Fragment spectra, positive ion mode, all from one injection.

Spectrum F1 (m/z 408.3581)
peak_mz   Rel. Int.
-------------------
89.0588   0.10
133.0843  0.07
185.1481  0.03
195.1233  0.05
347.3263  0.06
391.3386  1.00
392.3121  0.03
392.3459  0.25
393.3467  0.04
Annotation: Low-mass fragments fit 89.0588 C4H9O2+. Ranked ion formulas (unconfirmed): C29H46N+ 0.09. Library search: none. Retention time: 7.4 min.

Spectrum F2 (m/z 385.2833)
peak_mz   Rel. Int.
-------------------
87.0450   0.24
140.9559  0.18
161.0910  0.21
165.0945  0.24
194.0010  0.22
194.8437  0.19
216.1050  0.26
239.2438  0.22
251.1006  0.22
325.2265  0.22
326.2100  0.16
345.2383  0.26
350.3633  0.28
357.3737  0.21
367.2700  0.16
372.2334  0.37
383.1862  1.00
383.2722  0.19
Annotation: Losses from the precursor: H2O to 367.2700, C3H9N to 326.2100. Low-mass fragments fit 87.0450 C4H7O2+. No formula scored well. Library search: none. Retention time: 6.8 min.

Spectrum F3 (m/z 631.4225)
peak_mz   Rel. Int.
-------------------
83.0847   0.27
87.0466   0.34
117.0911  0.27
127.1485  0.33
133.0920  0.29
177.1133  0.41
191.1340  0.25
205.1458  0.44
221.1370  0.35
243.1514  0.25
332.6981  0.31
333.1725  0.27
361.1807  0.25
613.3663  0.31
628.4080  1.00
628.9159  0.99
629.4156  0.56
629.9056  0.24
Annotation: Low-mass fragments fit 127.1485 C9H19+, 83.0847 C6H11+. No formula scored well. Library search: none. Retention time: 7.6 min.

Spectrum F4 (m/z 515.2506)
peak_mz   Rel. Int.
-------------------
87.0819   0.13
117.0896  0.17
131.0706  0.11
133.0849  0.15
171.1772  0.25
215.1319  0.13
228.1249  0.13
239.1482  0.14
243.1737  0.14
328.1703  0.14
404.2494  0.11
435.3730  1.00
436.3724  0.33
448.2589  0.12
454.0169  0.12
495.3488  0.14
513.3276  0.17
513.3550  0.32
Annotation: Low-mass fragments fit 87.0819 C5H11O+. No formula scored well. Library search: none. Retention time: 7.1 min.

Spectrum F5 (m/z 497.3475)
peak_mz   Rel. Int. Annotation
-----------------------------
89.0595   0.08
101.0595  0.03
133.0874  0.15
134.0870  0.08
175.0964  0.03
177.1102  0.07
195.1290  0.06
283.1742  1.00      C12H27O7+
283.2187  0.05
284.1756  0.13
285.1830  0.05
327.2341  0.05
399.2718  0.03
414.2631  0.04
439.2045  0.04
439.3546  0.04
479.3934  0.13
480.4089  0.05
Annotation: Tentative composition C28H49O7+. Confidence 0.53. Retention time: 7.3 min.

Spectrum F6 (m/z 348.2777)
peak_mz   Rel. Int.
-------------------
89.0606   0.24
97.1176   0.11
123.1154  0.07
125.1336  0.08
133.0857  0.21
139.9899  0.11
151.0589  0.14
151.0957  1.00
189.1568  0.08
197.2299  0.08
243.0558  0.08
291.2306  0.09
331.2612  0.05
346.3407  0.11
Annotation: Low-mass fragments fit 125.1336 C9H17+, 89.0606 C4H9O2+. Ranked ion formulas (unconfirmed): C18H38NO5+ 0.21. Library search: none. Retention time: 7.0 min.

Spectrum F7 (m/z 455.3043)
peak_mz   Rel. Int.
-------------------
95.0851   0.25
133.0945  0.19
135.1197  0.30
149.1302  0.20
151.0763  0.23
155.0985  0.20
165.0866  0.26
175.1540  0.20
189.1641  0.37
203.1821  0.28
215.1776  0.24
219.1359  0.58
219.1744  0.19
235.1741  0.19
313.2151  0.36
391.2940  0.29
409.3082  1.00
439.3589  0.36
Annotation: No formula scored well. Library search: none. Retention time: 6.9 min.

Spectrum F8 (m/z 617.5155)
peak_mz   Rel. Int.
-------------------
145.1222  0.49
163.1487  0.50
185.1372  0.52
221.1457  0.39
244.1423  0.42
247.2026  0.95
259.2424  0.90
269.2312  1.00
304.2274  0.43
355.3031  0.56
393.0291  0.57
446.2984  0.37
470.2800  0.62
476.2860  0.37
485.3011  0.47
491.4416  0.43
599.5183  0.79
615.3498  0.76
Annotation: Tentative composition C39H69O5+. Retention time: 7.5 min.

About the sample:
Organism or sample type: Homo sapiens
Mass spectrometer: maXis
Preparation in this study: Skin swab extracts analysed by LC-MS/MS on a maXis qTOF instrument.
Material: skin swab extract
Title: skin swabs
Keywords: skin swabs, lesions
Repository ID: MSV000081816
